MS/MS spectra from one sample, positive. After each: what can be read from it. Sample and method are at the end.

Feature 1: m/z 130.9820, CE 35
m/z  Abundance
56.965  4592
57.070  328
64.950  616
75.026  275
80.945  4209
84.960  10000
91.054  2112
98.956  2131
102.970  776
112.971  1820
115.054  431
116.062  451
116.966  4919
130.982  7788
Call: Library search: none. No formula scored well. The spectrum may be mixed. Observed at 0.0 min.

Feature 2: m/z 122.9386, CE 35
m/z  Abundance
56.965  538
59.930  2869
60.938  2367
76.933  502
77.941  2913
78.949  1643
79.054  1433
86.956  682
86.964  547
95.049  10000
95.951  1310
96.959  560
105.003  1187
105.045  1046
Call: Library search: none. No formula scored well. Precursor loses CO2 to 78.949. Observed at 0.0 min.

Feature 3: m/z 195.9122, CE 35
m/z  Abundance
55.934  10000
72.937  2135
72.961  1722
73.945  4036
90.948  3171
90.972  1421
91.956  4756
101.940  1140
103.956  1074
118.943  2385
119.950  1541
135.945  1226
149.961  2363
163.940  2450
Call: Likely inorganic or metal-containing ion. Estimated probability 0.80. Observed at 0.1 min.

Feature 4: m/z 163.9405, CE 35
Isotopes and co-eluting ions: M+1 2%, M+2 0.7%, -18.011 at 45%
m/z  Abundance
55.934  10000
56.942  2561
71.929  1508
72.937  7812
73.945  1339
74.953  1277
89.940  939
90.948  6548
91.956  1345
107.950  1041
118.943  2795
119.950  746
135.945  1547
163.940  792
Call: Likely inorganic or metal-containing ion. Estimated probability 0.80. Observed at 0.2 min.

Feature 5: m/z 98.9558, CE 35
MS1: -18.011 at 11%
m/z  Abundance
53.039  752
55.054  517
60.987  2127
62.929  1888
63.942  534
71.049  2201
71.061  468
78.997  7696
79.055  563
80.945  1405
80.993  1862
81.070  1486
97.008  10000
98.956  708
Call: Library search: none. No formula scored well. Precursor loses H2O to 80.945. Observed at 0.2 min.

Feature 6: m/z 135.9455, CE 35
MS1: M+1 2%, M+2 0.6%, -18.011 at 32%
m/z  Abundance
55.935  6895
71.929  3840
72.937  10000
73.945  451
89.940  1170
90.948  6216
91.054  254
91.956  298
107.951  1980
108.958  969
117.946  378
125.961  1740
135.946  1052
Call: Likely inorganic or metal-containing ion. Estimated probability 0.80. Observed at 0.2 min.

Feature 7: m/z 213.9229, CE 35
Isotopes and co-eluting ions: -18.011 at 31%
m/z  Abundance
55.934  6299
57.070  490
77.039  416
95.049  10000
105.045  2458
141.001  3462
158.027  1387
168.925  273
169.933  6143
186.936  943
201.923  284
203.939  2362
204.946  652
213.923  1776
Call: Reads as iron adduct ion (FeC2H6O6S+). Estimated probability 0.66. Observed at 0.3 min.

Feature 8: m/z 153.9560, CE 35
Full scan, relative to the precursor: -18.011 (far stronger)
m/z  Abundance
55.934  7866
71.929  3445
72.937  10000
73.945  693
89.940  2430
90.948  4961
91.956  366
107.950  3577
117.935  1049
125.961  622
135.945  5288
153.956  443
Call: Likely inorganic or metal-containing ion. Estimated probability 0.80. Observed at 0.3 min.

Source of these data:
Instrument: Thermo Orbitrap ID-X tribrid
This injection: run type: pooled QC; chromatography: Reversed phase; Thermo Accucore C18 (100 2.1mm, 2.6um); material: Blood (plasma)
Project: Metabolomics of COVID patients
